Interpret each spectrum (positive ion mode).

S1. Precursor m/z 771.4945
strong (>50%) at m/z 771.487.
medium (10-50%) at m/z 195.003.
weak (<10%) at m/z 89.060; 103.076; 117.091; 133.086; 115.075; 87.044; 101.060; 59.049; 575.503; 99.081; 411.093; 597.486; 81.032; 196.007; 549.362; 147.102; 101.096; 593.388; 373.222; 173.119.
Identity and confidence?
By mass alone: 89.060 C4H9O2+, 87.044 C4H7O2+, 59.049 C3H7O+. Possible markers: 89.060 (polyethylene glycol unit). No confident formula. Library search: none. It comes off at 41.3 min.

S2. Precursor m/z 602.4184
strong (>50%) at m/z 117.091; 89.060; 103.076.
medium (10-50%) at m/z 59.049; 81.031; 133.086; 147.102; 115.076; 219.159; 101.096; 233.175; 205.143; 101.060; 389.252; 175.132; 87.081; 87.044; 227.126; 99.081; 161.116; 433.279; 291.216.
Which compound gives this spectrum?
By mass alone: 147.102 C7H15O3+, 89.060 C4H9O2+, 87.044 C4H7O2+, 59.049 C3H7O+. Possible markers: 89.060 (polyethylene glycol unit). Formula candidates: C30H62NNaO7P+ 0.27. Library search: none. It comes off at 41.7 min.

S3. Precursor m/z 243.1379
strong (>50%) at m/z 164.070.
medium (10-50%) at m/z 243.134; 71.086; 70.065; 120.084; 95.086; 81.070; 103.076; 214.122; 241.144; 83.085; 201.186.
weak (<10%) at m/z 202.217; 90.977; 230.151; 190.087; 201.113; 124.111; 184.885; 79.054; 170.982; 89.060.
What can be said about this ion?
By mass alone: 103.076 C5H11O2+, 95.086 C7H11+, 83.085 C6H11+, 81.070 C6H9+, 79.054 C6H7+, 71.086 C5H11+, 70.065 C4H8N+. Possible markers: 70.065 (proline immonium). No confident formula. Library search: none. It comes off at 41.6 min.

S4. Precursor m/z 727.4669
strong (>50%) at m/z 727.461 [C37H68NaO12+ (precursor)].
medium (10-50%) at m/z 89.060 [C4H9O2+]; 103.076 [C5H11O2+].
weak (<10%) at m/z 101.060 [C5H9O2+]; 133.086 [C6H13O3+]; 117.091 [C6H13O2+]; 147.102 [C7H15O3+]; 73.028 [C3H5O2+]; 81.031 [C3H6NaO+]; 87.080 [C5H11O+]; 205.145 [C10H21O4+]; 115.075 [C6H11O2+]; 99.081 [C6H11O+]; 219.159 [C11H23O4+]; 59.049 [C3H7O+]; 101.096 [C6H13O+]; 491.320; 477.304; 191.128 [C9H19O4+]; 433.277; 87.044 [C4H7O2+]; 549.362.
Which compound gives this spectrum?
Ion formula probably C37H68NaO12+. This ion alone may not settle the call. (p = 0.60). It comes off at 41.5 min.

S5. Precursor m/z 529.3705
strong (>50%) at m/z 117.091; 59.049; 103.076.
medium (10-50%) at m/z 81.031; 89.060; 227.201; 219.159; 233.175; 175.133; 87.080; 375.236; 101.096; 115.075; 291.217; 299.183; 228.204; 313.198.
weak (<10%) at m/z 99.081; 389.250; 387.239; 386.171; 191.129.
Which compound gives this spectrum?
By mass alone: 99.081 C6H11O+, 89.060 C4H9O2+, 59.049 C3H7O+. Possible markers: 89.060 (polyethylene glycol unit). No confident formula. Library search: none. It comes off at 41.5 min.

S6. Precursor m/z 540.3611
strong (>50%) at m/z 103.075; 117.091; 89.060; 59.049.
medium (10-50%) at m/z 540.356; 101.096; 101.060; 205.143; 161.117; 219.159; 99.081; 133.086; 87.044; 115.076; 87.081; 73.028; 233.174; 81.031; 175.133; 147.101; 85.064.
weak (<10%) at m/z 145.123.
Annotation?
By mass alone: 145.123 C8H17O2+, 99.081 C6H11O+, 89.060 C4H9O2+, 87.044 C4H7O2+, 73.028 C3H5O2+, 59.049 C3H7O+. Possible markers: 89.060 (polyethylene glycol unit). Formula candidates: C26H54NO8S+ 0.13; C29H50NO8+ 0.10. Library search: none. It comes off at 41.4 min.

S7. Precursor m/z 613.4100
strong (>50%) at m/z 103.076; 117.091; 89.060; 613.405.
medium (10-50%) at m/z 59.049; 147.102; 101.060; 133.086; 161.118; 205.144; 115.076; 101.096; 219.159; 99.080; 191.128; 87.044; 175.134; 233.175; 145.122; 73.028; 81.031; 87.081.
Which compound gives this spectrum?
By mass alone: 89.060 C4H9O2+, 87.044 C4H7O2+, 73.028 C3H5O2+, 59.049 C3H7O+. Possible markers: 89.060 (polyethylene glycol unit). No confident formula. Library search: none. It comes off at 41.6 min.

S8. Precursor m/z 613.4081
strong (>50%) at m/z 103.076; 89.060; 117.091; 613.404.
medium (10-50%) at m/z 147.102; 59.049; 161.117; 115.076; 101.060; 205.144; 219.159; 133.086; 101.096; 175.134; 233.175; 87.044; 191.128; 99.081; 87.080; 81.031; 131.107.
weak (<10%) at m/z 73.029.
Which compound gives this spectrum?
By mass alone: 115.076 C6H11O2+, 89.060 C4H9O2+, 87.044 C4H7O2+, 73.029 C3H5O2+, 59.049 C3H7O+. Possible markers: 89.060 (polyethylene glycol unit). No confident formula. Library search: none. It comes off at 41.6 min.

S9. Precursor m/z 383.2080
strong (>50%) at m/z 383.204 [C18H32NaO7+ (precursor)].
medium (10-50%) at m/z 327.142 [C14H24NaO7+ (loss of C4H8)]; 267.121 [C12H20NaO5+ (loss of C6H12O2)]; 281.137.
weak (<10%) at m/z 324.326; 381.226; 80.948; 328.142; 268.126; 225.071; 381.190; 271.078 [C10H16NaO7+ (loss of C8H16)]; 83.086 [C6H11+]; 207.061; 283.261; 184.890; 249.161; 165.091 [C10H13O2+]; 298.253; 255.211; 296.156; 136.922.
Best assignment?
Tentatively Tributyl citrate, CCCCOC(=O)CC(O)(CC(=O)OCCCC)C(=O)OCCCC (C18H32O7, [M+Na]+). (p = 0.61). It comes off at 41.4 min.
Possible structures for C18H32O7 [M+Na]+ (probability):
Tributyl citrate, CCCCOC(=O)CC(O)(CC(=O)OCCCC)C(=O)OCCCC 0.61
tributan-2-yl 2-hydroxypropane-1,2,3-tricarboxylate, CCC(C)OC(=O)CC(O)(CC(=O)OC(C)CC)C(=O)OC(C)CC 0.09
CCCCCCCCOC(=O)CC(O)(CC(=O)OCCCC)C(=O)O 0.05
none of these 0.25

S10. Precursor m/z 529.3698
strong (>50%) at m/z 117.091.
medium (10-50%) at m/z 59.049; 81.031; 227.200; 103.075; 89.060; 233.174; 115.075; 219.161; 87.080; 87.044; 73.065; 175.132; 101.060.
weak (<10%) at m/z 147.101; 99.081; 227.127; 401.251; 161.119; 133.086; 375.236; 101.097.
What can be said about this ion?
By mass alone: 101.097 C6H13O+, 89.060 C4H9O2+, 87.044 C4H7O2+, 59.049 C3H7O+. Possible markers: 89.060 (polyethylene glycol unit). No confident formula. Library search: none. It comes off at 41.5 min.

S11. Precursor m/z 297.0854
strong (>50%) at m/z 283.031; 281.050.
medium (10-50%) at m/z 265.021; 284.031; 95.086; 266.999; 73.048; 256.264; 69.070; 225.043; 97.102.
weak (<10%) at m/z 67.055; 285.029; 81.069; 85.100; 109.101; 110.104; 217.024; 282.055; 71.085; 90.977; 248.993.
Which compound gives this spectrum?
By mass alone: 95.086 C7H11+, 85.100 C6H13+, 81.069 C6H9+, 71.085 C5H11+, 69.070 C5H9+, 67.055 C5H7+. No confident formula. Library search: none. It comes off at 41.3 min.

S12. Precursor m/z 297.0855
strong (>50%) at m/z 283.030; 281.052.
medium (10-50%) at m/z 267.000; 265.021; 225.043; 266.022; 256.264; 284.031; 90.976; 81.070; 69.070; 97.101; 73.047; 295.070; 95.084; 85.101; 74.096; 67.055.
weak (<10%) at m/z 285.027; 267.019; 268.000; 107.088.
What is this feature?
By mass alone: 85.101 C6H13+, 81.070 C6H9+, 74.096 C4H12N+, 69.070 C5H9+, 67.055 C5H7+. No confident formula. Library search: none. It comes off at 41.3 min.

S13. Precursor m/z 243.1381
strong (>50%) at m/z 164.070 [C9H10NO2+ (loss of C2H9NO2)]; 243.136 [C11H19N2O4+ (precursor)].
medium (10-50%) at m/z 70.065 [C4H8N+ (loss of C7H11NO4)]; 201.183; 200.200; 71.086 [C5H11+ (loss of C6H8N2O4)]; 69.070 [C5H9+ (loss of C6H10N2O4)]; 83.085 [C6H11+ (loss of C5H8N2O4)]; 98.059 [C5H8NO+ (loss of C6H11NO3)]; 95.087; 217.107; 97.102 [C7H13+ (loss of C4H6N2O4)]; 133.975; 154.073 [C7H10N2O2+•]; 90.979; 120.080 [C8H10N+ (loss of C3H9NO4)]; 90.986; 119.082 [C4H11N2O2+ (loss of C7H8O2)]; 226.153; 180.147; 188.069; 200.102.
What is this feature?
Ion formula probably C11H19N2O4+. The call may need more than this one scan. (p = 0.60). It comes off at 41.5 min.

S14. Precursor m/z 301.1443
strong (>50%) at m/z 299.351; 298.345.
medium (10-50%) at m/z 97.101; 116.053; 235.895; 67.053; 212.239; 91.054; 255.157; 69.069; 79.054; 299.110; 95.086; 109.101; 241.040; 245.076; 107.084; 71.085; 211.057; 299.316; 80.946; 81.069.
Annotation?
Ion formula C16H22NaO4+; adduct and structure open. This ion alone may not settle the call. It comes off at 41.6 min.

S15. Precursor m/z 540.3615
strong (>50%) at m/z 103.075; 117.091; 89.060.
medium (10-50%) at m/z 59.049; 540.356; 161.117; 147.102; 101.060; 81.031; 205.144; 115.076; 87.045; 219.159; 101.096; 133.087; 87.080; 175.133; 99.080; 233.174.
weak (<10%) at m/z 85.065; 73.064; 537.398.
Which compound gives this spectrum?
Formula candidates: C26H54NO8S+ 0.59; C29H50NO8+ 0.18. If C26H54NO8S+: main product ions: 233.174 C12H25O4+, 219.159 C11H23O4+, 205.144 C10H21O4+, 175.133 C9H19O3+, 161.117 C8H17O3+, 147.102 C7H15O3+, 133.087 C6H13O3+, 117.091 C6H13O2+, 115.076 C6H11O2+, 103.075 C5H11O2+, 101.096 C6H13O+, 101.060 C5H9O2+, 99.080 C6H11O+, 89.060 C4H9O2+, 87.080 C5H11O+, 87.045 C4H7O2+, 85.065 C5H9O+, 73.064 C4H9O+, 59.049 C3H7O+. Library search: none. It comes off at 41.4 min.

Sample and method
Source: Nocardia
Instrument: maXis
Preparation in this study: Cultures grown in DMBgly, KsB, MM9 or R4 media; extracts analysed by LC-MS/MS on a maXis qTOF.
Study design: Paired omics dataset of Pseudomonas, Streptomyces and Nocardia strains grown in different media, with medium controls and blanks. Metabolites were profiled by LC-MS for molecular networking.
Strain: IFM0406
Medium: MM9
Title: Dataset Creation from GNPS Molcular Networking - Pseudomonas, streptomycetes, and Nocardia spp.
